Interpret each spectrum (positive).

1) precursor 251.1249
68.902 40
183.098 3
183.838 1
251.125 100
Ion formula probably C12H20NaO4+.

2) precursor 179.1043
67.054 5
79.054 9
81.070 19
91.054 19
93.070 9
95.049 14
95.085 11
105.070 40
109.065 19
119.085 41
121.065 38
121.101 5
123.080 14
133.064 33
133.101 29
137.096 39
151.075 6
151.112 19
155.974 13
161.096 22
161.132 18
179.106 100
Small ions: 123.080 C8H11O+, 121.065 C8H9O+, 109.065 C7H9O+, 105.070 C8H9+, 95.085 C7H11+, 81.070 C6H9+, 67.054 C5H7+. No formula scored well. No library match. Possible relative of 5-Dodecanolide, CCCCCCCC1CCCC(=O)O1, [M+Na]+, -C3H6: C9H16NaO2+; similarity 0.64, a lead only.

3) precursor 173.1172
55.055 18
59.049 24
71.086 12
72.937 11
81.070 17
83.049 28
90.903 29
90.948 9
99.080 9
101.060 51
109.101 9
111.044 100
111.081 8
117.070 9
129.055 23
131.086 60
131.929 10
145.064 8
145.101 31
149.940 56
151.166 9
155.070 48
Ion C9H17O3+, likely [M+H]+ of C9H16O3; structure open.
Peaks: 55.055 C4H7+ (loss of C5H10O3); 59.049 C3H7O+ (loss of C6H10O2); 71.086 C5H11+ (loss of C4H6O3); 81.070 C6H9+ (loss of C3H8O3); 83.049 C5H7O+ (loss of C4H10O2); 99.080 C6H11O+ (loss of C3H6O2); 101.060 C5H9O2+ (loss of C4H8O); 109.101 C8H13+ (loss of CH2O2 + H2O); 111.044 C6H7O2+ (loss of C3H10O); 111.081 C7H11O+ (loss of C2H6O2); 129.055 C6H9O3+ (loss of C3H8)
